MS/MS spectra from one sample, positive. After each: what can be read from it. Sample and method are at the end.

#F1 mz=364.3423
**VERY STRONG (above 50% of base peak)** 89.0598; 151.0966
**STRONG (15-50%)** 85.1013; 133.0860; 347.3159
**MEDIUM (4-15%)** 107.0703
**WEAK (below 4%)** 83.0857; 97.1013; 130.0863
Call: Tentatively 2-[2-(2-tetradecoxyethoxy)ethoxy]ethanol, CCCCCCCCCCCCCCOCCOCCOCCO or a related isomer (C20H42O4, [M+NH4]+). RT 11.4 min.
Candidates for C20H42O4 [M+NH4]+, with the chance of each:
2-[2-(2-tetradecoxyethoxy)ethoxy]ethanol, CCCCCCCCCCCCCCOCCOCCOCCO 0.45
not listed 0.55
Annotated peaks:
m/z 347.3159 C20H43O4+ (loss of NH3)
m/z 151.0966 C6H15O4+
m/z 107.0703 C4H11O3+
m/z 85.1013 C6H13+

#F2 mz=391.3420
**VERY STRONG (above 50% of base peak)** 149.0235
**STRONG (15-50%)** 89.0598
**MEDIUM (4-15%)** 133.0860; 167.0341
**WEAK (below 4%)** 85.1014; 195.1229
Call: Tentative composition C22H47O5+. RT 11.4 min.

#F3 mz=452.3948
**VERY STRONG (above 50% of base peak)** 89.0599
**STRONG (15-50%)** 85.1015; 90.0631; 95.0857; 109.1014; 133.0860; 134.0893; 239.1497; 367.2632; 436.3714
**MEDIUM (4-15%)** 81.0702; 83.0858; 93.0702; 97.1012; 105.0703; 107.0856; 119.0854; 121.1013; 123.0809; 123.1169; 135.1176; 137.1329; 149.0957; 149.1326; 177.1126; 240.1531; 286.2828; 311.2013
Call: Tentatively CCCCCCCCCCCCCCOCCOCCOCCOCCOCCO or a related isomer (C24H50O6, [M+NH4]+). Likely class: Organooxygen compounds. A better scan would help confirm this. RT 11.4 min.
Candidates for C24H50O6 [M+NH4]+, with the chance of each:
CCCCCCCCCCCCCCOCCOCCOCCOCCOCCO 0.63
not listed 0.37
Annotated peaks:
m/z 239.1497 C10H23O6+
m/z 149.1326 C11H17+
m/z 149.0957 C10H13O+
m/z 137.1329 C10H17+
m/z 135.1176 C10H15+
m/z 123.1169 C9H15+
m/z 119.0854 C9H11+
m/z 109.1014 C8H13+
m/z 107.0856 C8H11+
m/z 105.0703 C8H9+
m/z 97.1012 C7H13+
m/z 95.0857 C7H11+
m/z 93.0702 C7H9+
m/z 85.1015 C6H13+
m/z 83.0858 C6H11+
m/z 81.0702 C6H9+

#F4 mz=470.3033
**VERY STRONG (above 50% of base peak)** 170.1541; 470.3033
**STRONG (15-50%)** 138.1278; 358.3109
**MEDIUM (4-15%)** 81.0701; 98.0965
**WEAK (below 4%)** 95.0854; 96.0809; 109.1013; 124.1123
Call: Ranked ion formulas (unconfirmed): C25H45NO5P+ (100% of fragment height). By mass alone: 170.1541 C10H20NO+, 138.1278 C9H16N+, 98.0965 C6H12N+, 81.0701 C6H9+. RT 11.4 min.

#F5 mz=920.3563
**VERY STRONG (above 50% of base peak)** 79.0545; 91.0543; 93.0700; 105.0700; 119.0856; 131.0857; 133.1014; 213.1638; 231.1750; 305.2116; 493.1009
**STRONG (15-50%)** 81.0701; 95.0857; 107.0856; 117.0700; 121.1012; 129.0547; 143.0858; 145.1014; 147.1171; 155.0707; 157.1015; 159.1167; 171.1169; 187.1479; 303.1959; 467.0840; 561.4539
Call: By mass alone: 171.1169 C13H15+, 159.1167 C12H15+, 157.1015 C12H13+, 155.0707 C8H11O3+, 147.1171 C11H15+, 145.1014 C11H13+, 143.0858 C11H11+, 133.1014 C10H13+, 131.0857 C10H11+, 129.0547 C6H9O3+, 119.0856 C9H11+, 117.0700 C9H9+, 107.0856 C8H11+, 105.0700 C8H9+, 95.0857 C7H11+, 93.0700 C7H9+, 91.0543 C7H7+, 81.0701 C6H9+, 79.0545 C6H7+. Commonly read as 91.0543 (benzyl or tropylium), though other structures fit. RT 11.4 min.

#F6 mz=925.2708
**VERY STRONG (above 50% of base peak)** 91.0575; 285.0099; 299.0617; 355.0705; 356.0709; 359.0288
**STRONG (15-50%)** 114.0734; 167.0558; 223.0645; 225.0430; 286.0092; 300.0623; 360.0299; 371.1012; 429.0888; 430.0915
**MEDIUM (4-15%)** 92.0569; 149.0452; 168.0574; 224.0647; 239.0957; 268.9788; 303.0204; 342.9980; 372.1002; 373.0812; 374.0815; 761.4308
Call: Likely siloxane background ion. RT 11.4 min.

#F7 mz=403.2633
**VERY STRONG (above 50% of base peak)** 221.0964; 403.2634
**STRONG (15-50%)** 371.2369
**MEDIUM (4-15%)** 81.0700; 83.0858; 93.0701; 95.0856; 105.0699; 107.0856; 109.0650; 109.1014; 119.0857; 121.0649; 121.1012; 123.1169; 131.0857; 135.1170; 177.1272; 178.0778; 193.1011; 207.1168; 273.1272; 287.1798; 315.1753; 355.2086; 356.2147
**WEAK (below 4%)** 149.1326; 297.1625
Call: Tentative composition C28H35O2+. RT 11.5 min.
Annotated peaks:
m/z 403.2634 C28H35O2+ (precursor)
m/z 371.2369 C27H31O+ (loss of CH4O)
m/z 315.1753 C23H23O+ (loss of C5H12O)
m/z 287.1798 C22H23+
m/z 273.1272 C20H17O+
m/z 221.0964 C16H13O+
m/z 207.1168 C16H15+
m/z 193.1011 C15H13+
m/z 178.0778 C14H10+•
m/z 177.1272 C12H17O+
m/z 135.1170 C10H15+
m/z 131.0857 C10H11+
m/z 123.1169 C9H15+
m/z 121.0649 C8H9O+
m/z 119.0857 C9H11+
m/z 109.1014 C8H13+
m/z 109.0650 C7H9O+
m/z 107.0856 C8H11+
m/z 105.0699 C8H9+
m/z 95.0856 C7H11+
m/z 93.0701 C7H9+
m/z 83.0858 C6H11+
m/z 81.0700 C6H9+

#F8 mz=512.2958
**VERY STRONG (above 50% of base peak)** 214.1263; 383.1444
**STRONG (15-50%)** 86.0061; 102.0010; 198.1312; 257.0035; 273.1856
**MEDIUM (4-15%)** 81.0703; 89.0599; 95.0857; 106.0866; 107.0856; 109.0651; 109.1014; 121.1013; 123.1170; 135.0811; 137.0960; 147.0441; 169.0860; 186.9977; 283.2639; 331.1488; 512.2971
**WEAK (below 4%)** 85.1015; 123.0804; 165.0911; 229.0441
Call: Ranked ion formulas (unconfirmed): C27H47NO4PS+ (100% of fragment height). By mass alone: 109.1014 C8H13+, 109.0651 C7H9O+, 107.0856 C8H11+, 106.0866 C4H12NO2+, 95.0857 C7H11+, 89.0599 C4H9O2+. RT 11.5 min.

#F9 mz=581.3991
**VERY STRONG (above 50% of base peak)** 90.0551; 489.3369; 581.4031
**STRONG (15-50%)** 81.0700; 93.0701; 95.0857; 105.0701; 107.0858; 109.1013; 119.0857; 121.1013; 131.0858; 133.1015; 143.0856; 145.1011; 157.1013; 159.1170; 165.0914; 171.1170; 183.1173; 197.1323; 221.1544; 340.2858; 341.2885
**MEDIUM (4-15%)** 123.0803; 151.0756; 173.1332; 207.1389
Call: C40H53O3+; most likely C40H52O3 as [M+H]+. No structure assigned. RT 11.5 min.
Annotated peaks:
m/z 581.4031 C40H53O3+ (precursor)
m/z 489.3369 C33H45O3+ (loss of C7H8)
m/z 221.1544 C14H21O2+
m/z 207.1389 C13H19O2+
m/z 197.1323 C15H17+
m/z 183.1173 C14H15+
m/z 173.1332 C13H17+
m/z 171.1170 C13H15+
m/z 165.0914 C10H13O2+
m/z 159.1170 C12H15+
m/z 157.1013 C12H13+
m/z 151.0756 C9H11O2+
m/z 145.1011 C11H13+
m/z 143.0856 C11H11+
m/z 133.1015 C10H13+
m/z 131.0858 C10H11+
m/z 119.0857 C9H11+
m/z 109.1013 C8H13+
m/z 107.0858 C8H11+
m/z 105.0701 C8H9+
m/z 95.0857 C7H11+
m/z 93.0701 C7H9+
m/z 81.0700 C6H9+

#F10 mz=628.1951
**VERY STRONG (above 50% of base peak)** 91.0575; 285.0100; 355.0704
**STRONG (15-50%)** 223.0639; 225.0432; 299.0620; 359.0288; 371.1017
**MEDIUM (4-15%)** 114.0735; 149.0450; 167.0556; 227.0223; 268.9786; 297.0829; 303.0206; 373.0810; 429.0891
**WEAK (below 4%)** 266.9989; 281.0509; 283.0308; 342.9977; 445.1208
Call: Likely siloxane background ion. RT 11.5 min.

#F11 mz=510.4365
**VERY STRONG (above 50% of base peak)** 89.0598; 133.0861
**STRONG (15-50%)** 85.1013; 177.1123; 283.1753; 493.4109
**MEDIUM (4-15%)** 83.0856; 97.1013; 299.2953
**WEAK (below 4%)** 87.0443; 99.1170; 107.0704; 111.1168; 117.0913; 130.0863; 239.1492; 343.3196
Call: Tentatively CCCCCCCCCCCCCCCOCCOCCOCCOCCOCCOCCO or a related isomer (C27H56O7, [M+NH4]+). Likely class: Organooxygen compounds. RT 11.6 min.
Candidates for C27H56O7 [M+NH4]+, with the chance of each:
CCCCCCCCCCCCCCCOCCOCCOCCOCCOCCOCCO 0.50
not listed 0.50
Annotated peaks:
m/z 493.4109 C27H57O7+ (loss of NH3)
m/z 283.1753 C12H27O7+
m/z 97.1013 C7H13+
m/z 85.1013 C6H13+
m/z 83.0856 C6H11+

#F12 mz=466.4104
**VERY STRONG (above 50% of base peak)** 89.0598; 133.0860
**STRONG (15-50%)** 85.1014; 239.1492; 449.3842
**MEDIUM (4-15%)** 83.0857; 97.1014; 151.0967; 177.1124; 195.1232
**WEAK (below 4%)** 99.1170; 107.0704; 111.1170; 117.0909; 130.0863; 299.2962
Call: Tentatively CCCCCCCCCCCCCCCOCCOCCOCCOCCOCCO or a related isomer (C25H52O6, [M+NH4]+). RT 11.6 min.
Candidates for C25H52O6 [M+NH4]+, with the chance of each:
CCCCCCCCCCCCCCCOCCOCCOCCOCCOCCO 0.54
not listed 0.46
Annotated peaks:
m/z 449.3842 C25H53O6+ (loss of NH3)
m/z 239.1492 C10H23O6+
m/z 195.1232 C8H19O5+
m/z 151.0967 C6H15O4+
m/z 97.1014 C7H13+
m/z 85.1014 C6H13+
m/z 83.0857 C6H11+

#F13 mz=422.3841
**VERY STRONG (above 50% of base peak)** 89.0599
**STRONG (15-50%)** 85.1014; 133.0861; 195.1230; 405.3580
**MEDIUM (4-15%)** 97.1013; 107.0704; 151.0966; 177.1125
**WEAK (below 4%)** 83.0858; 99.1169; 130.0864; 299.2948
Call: Tentatively 2-[2-[2-(2-pentadecoxyethoxy)ethoxy]ethoxy]ethanol, CCCCCCCCCCCCCCCOCCOCCOCCOCCO or a related isomer (C23H48O5, [M+NH4]+). RT 11.6 min.
Candidates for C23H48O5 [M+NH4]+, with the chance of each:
2-[2-[2-(2-pentadecoxyethoxy)ethoxy]ethoxy]ethanol, CCCCCCCCCCCCCCCOCCOCCOCCOCCO 0.52
not listed 0.48
Annotated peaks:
m/z 405.3580 C23H49O5+ (loss of NH3)
m/z 195.1230 C8H19O5+
m/z 151.0966 C6H15O4+
m/z 107.0704 C4H11O3+
m/z 97.1013 C7H13+
m/z 85.1014 C6H13+

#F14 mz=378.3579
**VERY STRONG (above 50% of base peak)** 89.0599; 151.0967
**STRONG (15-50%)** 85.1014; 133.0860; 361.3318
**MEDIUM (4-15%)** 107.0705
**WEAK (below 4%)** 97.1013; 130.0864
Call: Tentatively 2-[2-(2-pentadecoxyethoxy)ethoxy]ethanol, CCCCCCCCCCCCCCCOCCOCCOCCO or a related isomer (C21H44O4, [M+NH4]+). RT 11.6 min.
Candidates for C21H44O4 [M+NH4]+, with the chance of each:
2-[2-(2-pentadecoxyethoxy)ethoxy]ethanol, CCCCCCCCCCCCCCCOCCOCCOCCO 0.66
not listed 0.34
Annotated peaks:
m/z 361.3318 C21H45O4+ (loss of NH3)
m/z 151.0967 C6H15O4+
m/z 107.0705 C4H11O3+
m/z 85.1014 C6H13+

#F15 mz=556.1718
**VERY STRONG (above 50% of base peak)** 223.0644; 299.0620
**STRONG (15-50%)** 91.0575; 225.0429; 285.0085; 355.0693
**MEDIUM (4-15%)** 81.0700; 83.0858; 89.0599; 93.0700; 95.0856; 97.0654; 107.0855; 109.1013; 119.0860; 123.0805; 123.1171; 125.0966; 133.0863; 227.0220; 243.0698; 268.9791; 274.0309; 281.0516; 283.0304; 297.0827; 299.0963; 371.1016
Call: Likely siloxane background ion. RT 11.6 min.

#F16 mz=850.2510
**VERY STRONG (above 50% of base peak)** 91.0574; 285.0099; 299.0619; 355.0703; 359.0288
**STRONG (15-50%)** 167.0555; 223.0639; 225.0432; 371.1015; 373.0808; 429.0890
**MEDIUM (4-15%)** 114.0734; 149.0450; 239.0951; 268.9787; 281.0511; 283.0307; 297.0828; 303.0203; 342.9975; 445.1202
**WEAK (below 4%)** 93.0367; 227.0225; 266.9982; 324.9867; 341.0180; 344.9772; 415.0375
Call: Likely siloxane background ion. RT 11.6 min.

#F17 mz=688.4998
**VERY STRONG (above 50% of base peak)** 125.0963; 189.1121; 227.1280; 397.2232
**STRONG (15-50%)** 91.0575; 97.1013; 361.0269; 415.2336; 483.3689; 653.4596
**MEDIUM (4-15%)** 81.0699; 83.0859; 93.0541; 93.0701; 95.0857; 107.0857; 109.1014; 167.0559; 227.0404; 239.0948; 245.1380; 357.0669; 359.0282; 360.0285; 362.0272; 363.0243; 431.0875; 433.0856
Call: Tentative composition C37H70NO10+. RT 11.7 min.
Annotated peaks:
m/z 483.3689 C28H51O6+
m/z 415.2336 C21H35O8+
m/z 245.1380 C12H21O5+
m/z 239.0948 C15H13NO2+•
m/z 227.1280 C12H19O4+
m/z 227.0404 C6H11O9+
m/z 189.1121 C9H17O4+
m/z 167.0559 C5H11O6+
m/z 125.0963 C8H13O+
m/z 109.1014 C8H13+
m/z 107.0857 C8H11+
m/z 97.1013 C7H13+
m/z 95.0857 C7H11+
m/z 93.0701 C7H9+
m/z 93.0541 C3H9O3+
m/z 83.0859 C6H11+
m/z 81.0699 C6H9+

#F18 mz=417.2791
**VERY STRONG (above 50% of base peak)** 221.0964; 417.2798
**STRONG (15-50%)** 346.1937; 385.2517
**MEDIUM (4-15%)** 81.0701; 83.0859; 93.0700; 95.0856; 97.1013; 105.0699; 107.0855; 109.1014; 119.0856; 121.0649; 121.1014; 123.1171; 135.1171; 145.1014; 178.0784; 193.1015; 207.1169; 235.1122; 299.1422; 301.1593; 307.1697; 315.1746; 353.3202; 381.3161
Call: Ranked ion formulas (unconfirmed): C29H37O2+ (86% of fragment height). If C29H37O2+: fragment formulas: 315.1746 C23H23O+, 307.1697 C21H23O2+, 301.1593 C22H21O+, 235.1122 C17H15O+, 221.0964 C16H13O+, 207.1169 C16H15+, 193.1015 C15H13+, 145.1014 C11H13+, 135.1171 C10H15+, 123.1171 C9H15+, 121.0649 C8H9O+, 119.0856 C9H11+, 109.1014 C8H13+, 107.0855 C8H11+, 105.0699 C8H9+, 97.1013 C7H13+, 95.0856 C7H11+, 93.0700 C7H9+, 83.0859 C6H11+, 81.0701 C6H9+. RT 11.7 min.

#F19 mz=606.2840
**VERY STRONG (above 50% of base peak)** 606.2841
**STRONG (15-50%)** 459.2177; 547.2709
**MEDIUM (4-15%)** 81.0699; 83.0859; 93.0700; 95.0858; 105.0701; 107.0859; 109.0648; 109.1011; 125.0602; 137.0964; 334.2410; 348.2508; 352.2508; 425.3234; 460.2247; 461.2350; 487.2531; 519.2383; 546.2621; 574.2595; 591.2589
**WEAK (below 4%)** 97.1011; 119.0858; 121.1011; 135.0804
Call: Mass differences fit C2H4O2 to 546.2621. By mass alone: 137.0964 C9H13O+, 135.0804 C9H11O+, 125.0602 C7H9O2+, 119.0858 C9H11+, 109.1011 C8H13+, 109.0648 C7H9O+, 107.0859 C8H11+, 105.0701 C8H9+, 97.1011 C7H13+, 95.0858 C7H11+, 93.0700 C7H9+, 83.0859 C6H11+, 81.0699 C6H9+. RT 11.8 min.

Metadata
Source given for the study: environmental samples
MS platform: Q Exactive
This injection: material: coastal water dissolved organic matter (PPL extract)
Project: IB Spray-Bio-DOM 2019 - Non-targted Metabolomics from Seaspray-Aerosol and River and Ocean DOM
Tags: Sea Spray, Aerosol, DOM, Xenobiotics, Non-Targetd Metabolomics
